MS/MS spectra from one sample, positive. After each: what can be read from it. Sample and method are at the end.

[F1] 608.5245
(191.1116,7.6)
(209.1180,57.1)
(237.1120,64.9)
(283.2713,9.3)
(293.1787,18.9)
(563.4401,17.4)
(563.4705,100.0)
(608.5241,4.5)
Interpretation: Best ion formula, uncertain: C37H70NO5+. (p = 0.68). Retention time: 2090 s.
Fragment ions: 608.5241 precursor; 563.4705 C35H63O5+ (loss of C2H7N); 237.1120 C13H17O4+; 209.1180 C12H17O3+

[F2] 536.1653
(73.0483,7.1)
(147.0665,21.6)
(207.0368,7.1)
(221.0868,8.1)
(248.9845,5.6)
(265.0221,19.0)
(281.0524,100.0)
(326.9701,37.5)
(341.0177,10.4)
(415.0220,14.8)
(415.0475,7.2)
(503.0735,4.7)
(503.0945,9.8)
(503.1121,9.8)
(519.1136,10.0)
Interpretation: Reads as siloxane background ion. (p = 0.95). Retention time: 2088 s.

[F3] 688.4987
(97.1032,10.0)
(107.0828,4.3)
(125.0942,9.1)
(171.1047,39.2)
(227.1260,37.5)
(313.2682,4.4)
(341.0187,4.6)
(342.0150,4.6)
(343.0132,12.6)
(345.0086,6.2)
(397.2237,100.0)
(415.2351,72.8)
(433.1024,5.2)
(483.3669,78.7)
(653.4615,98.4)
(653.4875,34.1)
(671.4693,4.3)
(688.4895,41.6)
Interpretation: Ion formula C37H70NO10+; adduct and structure open. Class: Glycerolipids. (p = 0.99). Retention time: 2138 s.
Fragment ions: 653.4875 C37H67NO8+•; 653.4615 C37H65O9+ (loss of H2O + NH3); 483.3669 C28H51O6+; 415.2351 C21H35O8+; 171.1047 C12H13N+•

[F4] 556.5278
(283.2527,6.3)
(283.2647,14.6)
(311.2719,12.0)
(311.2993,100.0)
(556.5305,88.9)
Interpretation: Best ion formula, uncertain: C34H70NO4+. This scan alone may not settle the call. Retention time: 2107 s.

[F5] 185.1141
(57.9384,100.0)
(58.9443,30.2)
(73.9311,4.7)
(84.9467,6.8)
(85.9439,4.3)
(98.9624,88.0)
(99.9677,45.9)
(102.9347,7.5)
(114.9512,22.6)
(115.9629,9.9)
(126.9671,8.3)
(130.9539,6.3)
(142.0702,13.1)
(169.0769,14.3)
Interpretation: Reads as inorganic or metal-containing ion. (p = 0.80). Retention time: 2089 s.

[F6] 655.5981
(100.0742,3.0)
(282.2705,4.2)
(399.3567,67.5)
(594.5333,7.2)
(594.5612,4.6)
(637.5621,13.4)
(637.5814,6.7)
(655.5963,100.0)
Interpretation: Best ion formula, uncertain: C39H79N2O5+. (p = 0.70). Retention time: 2101 s.
Ranked candidates for C39H78N2O5 [M+H]+: CCCCCCCCCCCCCCCC(=O)N(CCO)CC(O)CN(CCO)C(=O)CCCCCCCCCCCCCCC, p=0.37; CCCCCCCCCCCCCCCC(=O)N(CCO)C(C(C)O)N(CCO)C(=O)CCCCCCCCCCCCCCC, p=0.05; something else, p=0.58
Fragment ions: 655.5963 precursor; 399.3567 C23H47N2O3+

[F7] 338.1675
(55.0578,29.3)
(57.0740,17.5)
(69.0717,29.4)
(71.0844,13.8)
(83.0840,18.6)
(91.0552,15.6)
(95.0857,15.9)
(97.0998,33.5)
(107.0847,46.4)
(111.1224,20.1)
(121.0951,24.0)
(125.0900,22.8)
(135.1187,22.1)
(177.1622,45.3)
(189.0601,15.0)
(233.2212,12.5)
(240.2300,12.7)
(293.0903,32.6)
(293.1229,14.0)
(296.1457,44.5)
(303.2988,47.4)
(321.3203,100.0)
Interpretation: Fragments with one fitting formula: 95.0857 C7H11+, 91.0552 C7H7+. Possible markers: 91.0552 (benzyl or tropylium). Retention time: 2111 s.

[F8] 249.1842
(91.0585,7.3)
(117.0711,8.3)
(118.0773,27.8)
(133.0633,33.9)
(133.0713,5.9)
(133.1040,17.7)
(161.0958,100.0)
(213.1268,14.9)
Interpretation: Best ion formula, uncertain: C16H25O2+. The call may need more than this one scan. (p = 0.75). Retention time: 2093 s.
Fragment ions: 161.0958 C11H13O+ (loss of C5H12O); 118.0773 C9H10+•

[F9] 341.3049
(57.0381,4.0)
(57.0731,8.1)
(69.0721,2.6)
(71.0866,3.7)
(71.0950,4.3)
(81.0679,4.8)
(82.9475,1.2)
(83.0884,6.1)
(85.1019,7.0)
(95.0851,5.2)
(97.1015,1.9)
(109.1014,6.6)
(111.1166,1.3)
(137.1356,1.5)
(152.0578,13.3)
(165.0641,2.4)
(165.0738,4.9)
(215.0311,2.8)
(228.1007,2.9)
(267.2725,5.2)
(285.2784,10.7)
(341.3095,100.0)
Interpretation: Fragments with one fitting formula: 111.1166 C8H15+, 109.1014 C8H13+, 97.1015 C7H13+, 95.0851 C7H11+, 85.1019 C6H13+. Retention time: 2125 s.

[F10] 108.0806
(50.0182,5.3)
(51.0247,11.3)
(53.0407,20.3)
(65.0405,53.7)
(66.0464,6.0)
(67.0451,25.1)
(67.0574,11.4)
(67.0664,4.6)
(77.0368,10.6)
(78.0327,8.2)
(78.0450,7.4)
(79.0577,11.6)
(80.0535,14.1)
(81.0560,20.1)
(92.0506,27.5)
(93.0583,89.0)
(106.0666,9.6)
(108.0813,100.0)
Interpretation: Best ion formula, uncertain: C7H10N+. The call may need more than this one scan. Retention time: 2088 s.

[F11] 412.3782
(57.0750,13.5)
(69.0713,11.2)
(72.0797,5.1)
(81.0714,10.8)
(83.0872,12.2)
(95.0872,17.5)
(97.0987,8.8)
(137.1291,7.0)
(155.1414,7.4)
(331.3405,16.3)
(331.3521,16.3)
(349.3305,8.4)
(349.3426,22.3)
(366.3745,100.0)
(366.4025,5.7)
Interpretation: C25H50NO3+; most likely C25H49NO3 as [M+H]+. No structure assigned. Retention time: 2135 s.

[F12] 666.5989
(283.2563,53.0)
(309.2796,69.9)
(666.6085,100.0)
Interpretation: Best ion formula, uncertain: C41H80NO5+. This scan alone may not settle the call. (p = 0.89). Retention time: 2150 s.
Fragment ions: 666.6085 precursor; 309.2796 C20H37O2+

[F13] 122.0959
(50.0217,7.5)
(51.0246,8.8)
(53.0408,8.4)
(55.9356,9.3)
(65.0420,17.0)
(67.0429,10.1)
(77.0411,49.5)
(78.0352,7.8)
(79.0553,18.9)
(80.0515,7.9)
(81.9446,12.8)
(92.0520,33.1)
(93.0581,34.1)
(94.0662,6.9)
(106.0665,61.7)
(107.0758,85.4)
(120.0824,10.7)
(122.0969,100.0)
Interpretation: C8H12N+; most likely C8H11N as [M+H]+. No structure assigned. Retention time: 2088 s.

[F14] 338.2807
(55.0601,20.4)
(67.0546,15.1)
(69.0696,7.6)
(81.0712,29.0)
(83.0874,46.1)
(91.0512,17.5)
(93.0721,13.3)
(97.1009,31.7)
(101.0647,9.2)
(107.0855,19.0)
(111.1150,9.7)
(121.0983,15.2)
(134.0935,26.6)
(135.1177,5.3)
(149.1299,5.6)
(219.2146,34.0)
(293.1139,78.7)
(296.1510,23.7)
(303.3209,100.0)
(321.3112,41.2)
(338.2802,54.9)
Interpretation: Best ion formula, uncertain: C19H36N3O2+. Some main peaks are unassigned, so the spectrum may be mixed. Retention time: 2146 s.

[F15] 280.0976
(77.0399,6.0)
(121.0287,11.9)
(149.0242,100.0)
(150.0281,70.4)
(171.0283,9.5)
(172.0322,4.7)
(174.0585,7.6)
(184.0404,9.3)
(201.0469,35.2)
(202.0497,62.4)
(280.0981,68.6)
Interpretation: Best ion formula, uncertain: C17H14NO3+. (p = 0.53). Retention time: 2090 s.
Fragment ions: 280.0981 precursor; 202.0497 C11H8NO3+ (loss of C6H6); 184.0404 C11H6NO2+ (loss of C6H8O); 149.0242 C8H5O3+ (loss of C9H9N); 121.0287 C7H5O2+ (loss of C10H9NO)

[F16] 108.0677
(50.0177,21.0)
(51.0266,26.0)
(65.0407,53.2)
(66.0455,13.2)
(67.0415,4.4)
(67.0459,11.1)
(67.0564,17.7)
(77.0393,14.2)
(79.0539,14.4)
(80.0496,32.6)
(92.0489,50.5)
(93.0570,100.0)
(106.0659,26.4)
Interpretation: Fragments with one fitting formula: 92.0489 C6H6N+, 80.0496 C5H6N+, 79.0539 C6H7+, 77.0393 C6H5+. Retention time: 2089 s.

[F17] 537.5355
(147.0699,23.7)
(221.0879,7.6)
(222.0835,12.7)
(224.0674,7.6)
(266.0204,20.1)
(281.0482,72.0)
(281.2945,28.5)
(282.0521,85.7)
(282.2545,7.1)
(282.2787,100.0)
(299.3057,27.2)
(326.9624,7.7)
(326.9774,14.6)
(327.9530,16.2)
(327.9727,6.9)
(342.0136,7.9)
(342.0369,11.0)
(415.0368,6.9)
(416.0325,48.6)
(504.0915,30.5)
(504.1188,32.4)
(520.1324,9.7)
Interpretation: C34H69N2O2+; most likely C34H68N2O2 as [M+H]+. No structure assigned. Retention time: 2155 s.

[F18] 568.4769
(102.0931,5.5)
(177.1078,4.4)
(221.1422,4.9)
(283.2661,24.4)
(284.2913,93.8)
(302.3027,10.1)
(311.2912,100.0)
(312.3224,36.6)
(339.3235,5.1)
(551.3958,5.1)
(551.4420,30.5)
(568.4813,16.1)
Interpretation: Best ion formula, uncertain: C30H66NO8+. The call may need more than this one scan. Retention time: 2145 s.

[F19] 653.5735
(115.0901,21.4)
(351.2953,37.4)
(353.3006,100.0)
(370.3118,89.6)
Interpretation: Best ion formula, uncertain: C39H75N2O5+. The selected precursor is its M+2 isotope peak. Retention time: 2125 s.

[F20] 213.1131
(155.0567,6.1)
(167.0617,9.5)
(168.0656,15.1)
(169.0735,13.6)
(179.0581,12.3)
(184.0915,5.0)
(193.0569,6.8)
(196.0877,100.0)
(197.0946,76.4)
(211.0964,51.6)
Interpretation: C12H13N4+; most likely C12H12N4 as [M+H]+. No structure assigned. (p = 0.80). Retention time: 2091 s.
Ranked candidates for C12H12N4 [M+H]+: 5,10-dihydrophenazine-2,3-diamine, Nc1cc2c(cc1N)Nc1ccccc1N2, p=0.14; biphenylene-2,3,6,7-tetramine, Nc1cc2c(cc1N)-c1cc(N)c(N)cc1-2, p=0.11; 5,10-dihydrophenazine-2,7-diamine, Nc1ccc2c(c1)Nc1ccc(N)cc1N2, p=0.07; 5,10-dihydrophenazine-2,8-diamine, Nc1ccc2c(c1)Nc1cc(N)ccc1N2, p=0.03; something else, p=0.65
Fragment ions: 197.0946 C12H11N3+•; 196.0877 C12H10N3+ (loss of NH3); 167.0617 C11H7N2+ (loss of CH6N2)

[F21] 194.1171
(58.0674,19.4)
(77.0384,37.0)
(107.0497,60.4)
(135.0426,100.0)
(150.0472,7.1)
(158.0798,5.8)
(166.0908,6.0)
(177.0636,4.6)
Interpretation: Best ion formula, uncertain: C11H16NO2+. The call may need more than this one scan. Retention time: 2091 s.

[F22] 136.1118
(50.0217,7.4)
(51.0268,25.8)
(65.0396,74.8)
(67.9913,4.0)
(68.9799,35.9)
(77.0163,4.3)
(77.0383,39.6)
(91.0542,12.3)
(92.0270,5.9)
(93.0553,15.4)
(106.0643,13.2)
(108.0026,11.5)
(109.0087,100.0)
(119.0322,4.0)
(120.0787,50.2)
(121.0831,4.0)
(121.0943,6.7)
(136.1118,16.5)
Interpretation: Ion formula C9H14N+; adduct and structure open. Retention time: 2094 s.

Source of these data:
Source given for the study: vinegar
MS platform: Agilent 5977B,  TripleTOF5600
Sample metadata: material: commercial vinegar
Data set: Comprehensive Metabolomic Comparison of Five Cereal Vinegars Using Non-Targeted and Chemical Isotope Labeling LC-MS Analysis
